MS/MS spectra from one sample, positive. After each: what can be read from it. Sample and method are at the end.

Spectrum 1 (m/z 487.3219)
{"mass": [487.322, 485.296, 287.150], "rel": [100, 4, 5], "ann": ["C24H48NaO8+ (precursor)", "", "C12H24NaO6+"]}
What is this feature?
[M+Na]+ of C24H48O8; a weak lead is 3,6,9,12,15,18-Hexaoxatriacontanoic acid, CCCCCCCCCCCCOCCOCCOCCOCCOCCOCC(=O)O or something close to it. This scan alone may not settle the call. Eluted at 8.4 min.
Candidates for C24H48O8 [M+Na]+, with the chance of each: 3,6,9,12,15,18-Hexaoxatriacontanoic acid, CCCCCCCCCCCCOCCOCCOCCOCCOCCOCC(=O)O (0.66); none of these (0.34)

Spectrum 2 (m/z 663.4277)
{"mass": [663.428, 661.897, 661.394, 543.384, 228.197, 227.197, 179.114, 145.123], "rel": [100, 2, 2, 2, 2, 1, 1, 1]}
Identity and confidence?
Best ion formula, uncertain: C32H64NaO12+. This scan alone may not settle the call. Eluted at 8.2 min.

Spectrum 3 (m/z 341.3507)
{"mass": [341.350, 297.295, 296.294], "rel": [11, 19, 100], "ann": ["C21H45N2O+ (precursor)", "", "C19H38NO+"]}
Best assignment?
Likely formula C21H44N2O ([M+H]+, ion C21H45N2O+). Likely class: Fatty Acyls. Eluted at 7.9 min.
Candidates for C21H44N2O [M+H]+, with the chance of each: N-[3-(dimethylamino)propyl]hexadecanamide, CCCCCCCCCCCCCCCC(=O)NCCCN(C)C (0.42); N-[2-(dimethylamino)ethyl]-N-methylhexadecanamide, CCCCCCCCCCCCCCCC(=O)N(C)CCN(C)C (0.05); N-[2-(dimethylamino)ethyl]heptadecanamide, CCCCCCCCCCCCCCCCC(=O)NCCN(C)C (0.04); none of these (0.49)

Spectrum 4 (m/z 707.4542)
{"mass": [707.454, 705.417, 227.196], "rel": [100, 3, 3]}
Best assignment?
Best ion formula, uncertain: C34H68NaO13+. This scan alone may not settle the call. Eluted at 8.2 min.

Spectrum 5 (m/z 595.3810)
{"mass": [595.380, 593.360, 591.882, 509.277], "rel": [100, 2, 2, 6], "ann": ["C33H55O9+ (precursor)", "", "", "C27H41O9+"]}
What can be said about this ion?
Composition C33H55O9+; not identified further. This scan alone may not settle the call. Eluted at 8.4 min.
Candidates for C33H54O9 [M+H]+, with the chance of each: CC(C)CCC(O)C(C)C1C(OC2OC(CO)C(O)C(O)C2O)CC2C3CC=C4CC(O)CCC4(C)C3CC(=O)C21C (0.30); none of these (0.70)

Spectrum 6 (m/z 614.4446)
{"mass": [612.374, 228.200, 227.200, 133.085], "rel": [6, 13, 100, 4], "ann": ["", "", "C14H27O2+", ""]}
Annotation?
[M+NH4]+ of C30H60O11; a weak lead is CCCCCCCCCCCC(=O)OCCOCCOCCOCCOCCOCCOCCOCCOCCO or something close to it. Likely class: Fatty Acyls. Eluted at 8.3 min.
Candidates for C30H60O11 [M+NH4]+, with the chance of each: CCCCCCCCCCCC(=O)OCCOCCOCCOCCOCCOCCOCCOCCOCCO (0.70); none of these (0.30)

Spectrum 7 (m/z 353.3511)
{"mass": [353.352, 339.345, 338.340, 325.328, 324.325, 309.324], "rel": [100, 4, 7, 6, 55, 4], "ann": ["C22H45N2O+ (precursor)", "", "", "", "C21H42NO+", "C20H41N2+"]}
What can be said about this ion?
Likely formula C22H44N2O ([M+H]+, ion C22H45N2O+). Eluted at 8.5 min.
Candidates, with the chance of each: 2-(2-heptadecyl-4,5-dihydroimidazol-1-yl)ethanol, CCCCCCCCCCCCCCCCCC1=NCCN1CCO as [M+H]+ (0.43); CCCCCCCCCCCCCCCC1=NCC[N+]1(CC)CCO as [M]+ (0.04); none of these (0.53)

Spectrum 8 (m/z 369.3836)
{"mass": [369.383, 325.328, 324.326], "rel": [15, 19, 100], "ann": ["C23H49N2O+ (precursor)", "", "C21H42NO+"]}
Identity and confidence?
[M+H]+ of C23H48N2O; probably Stearamidopropyl dimethylamine, CCCCCCCCCCCCCCCCCC(=O)NCCCN(C)C or a near isomer. Likely class: Fatty Acyls. Eluted at 8.6 min.
Candidates for C23H48N2O [M+H]+, with the chance of each: Stearamidopropyl dimethylamine, CCCCCCCCCCCCCCCCCC(=O)NCCCN(C)C (0.80); none of these (0.20)

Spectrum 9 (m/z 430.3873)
{"mass": [430.384, 312.297, 311.293, 283.285, 282.278], "rel": [10, 27, 100, 5, 23], "ann": ["C25H52NO4+ (precursor)", "", "C20H39O2+", "", "C18H36NO+"]}
Identity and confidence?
[M]+ of C25H52NO4; a weak lead is bis(2-hydroxyethyl)-methyl-(2-octadecanoyloxyethyl)azanium, CCCCCCCCCCCCCCCCCC(=O)OCC[N+](C)(CCO)CCO or something close to it. Eluted at 8.9 min.
Candidates, with the chance of each: bis(2-hydroxyethyl)-methyl-(2-octadecanoyloxyethyl)azanium, CCCCCCCCCCCCCCCCCC(=O)OCC[N+](C)(CCO)CCO as [M]+ (0.60); 2-(2-prop-2-enoxyethoxy)ethyl octadecanoate, C=CCOCCOCCOC(=O)CCCCCCCCCCCCCCCCC as [M+NH4]+ (0.04); 2-[2-[2-(methylamino)ethoxy]ethoxy]ethyl octadecanoate, CCCCCCCCCCCCCCCCCC(=O)OCCOCCOCCNC as [M+H]+ (0.03); none of these (0.33)

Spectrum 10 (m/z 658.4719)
{"mass": [577.361, 562.402, 561.397, 271.226, 228.204, 227.200, 133.086], "rel": [3, 5, 13, 3, 15, 100, 7], "ann": ["", "", "C30H57O9+", "", "", "C14H27O2+", "C6H13O3+"]}
Identity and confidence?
[M+NH4]+ of C32H64O12; probably CCCCCCCCCCCC(=O)OCCOCCOCCOCCOCCOCCOCCOCCOCCOCCO or a near isomer. Eluted at 8.3 min.
Candidates for C32H64O12 [M+NH4]+, with the chance of each: CCCCCCCCCCCC(=O)OCCOCCOCCOCCOCCOCCOCCOCCOCCOCCO (0.72); none of these (0.28)

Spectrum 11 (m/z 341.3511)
{"mass": [341.352, 298.299, 297.299, 296.294, 123.113], "rel": [14, 7, 22, 100, 3], "ann": ["C21H45N2O+ (precursor)", "", "", "C19H38NO+", ""]}
What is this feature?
[M+H]+ of C21H44N2O; probably N-[3-(dimethylamino)propyl]hexadecanamide, CCCCCCCCCCCCCCCC(=O)NCCCN(C)C or a near isomer. Eluted at 7.9 min.
Candidates for C21H44N2O [M+H]+, with the chance of each: N-[3-(dimethylamino)propyl]hexadecanamide, CCCCCCCCCCCCCCCC(=O)NCCCN(C)C (0.74); none of these (0.26)

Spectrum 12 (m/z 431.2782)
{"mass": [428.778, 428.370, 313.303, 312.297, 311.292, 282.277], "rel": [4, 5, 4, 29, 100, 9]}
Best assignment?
Best ion formula, uncertain: C26H39O5+. This scan alone may not settle the call. Eluted at 9.0 min.

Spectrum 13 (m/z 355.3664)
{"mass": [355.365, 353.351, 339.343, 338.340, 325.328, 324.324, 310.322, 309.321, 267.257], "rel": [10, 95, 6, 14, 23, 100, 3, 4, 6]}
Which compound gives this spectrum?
Likely formula C22H46N2O ([M+H]+, ion C22H47N2O+). Eluted at 8.6 min.

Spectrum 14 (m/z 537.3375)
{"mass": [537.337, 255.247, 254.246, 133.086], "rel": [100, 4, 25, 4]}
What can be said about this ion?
Best ion formula, uncertain: C28H50NaO8+. This scan alone may not settle the call. Eluted at 8.0 min.

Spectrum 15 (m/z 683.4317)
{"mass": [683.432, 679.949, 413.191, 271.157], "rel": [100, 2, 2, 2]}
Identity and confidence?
Best ion formula, uncertain: C37H63O11+. This scan alone may not settle the call. Eluted at 8.4 min.

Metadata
Study organism: Homo sapiens
Instrument: maXis
Health: no asthma
Material: child mattress dust
Project: Mattress Dust
MassIVE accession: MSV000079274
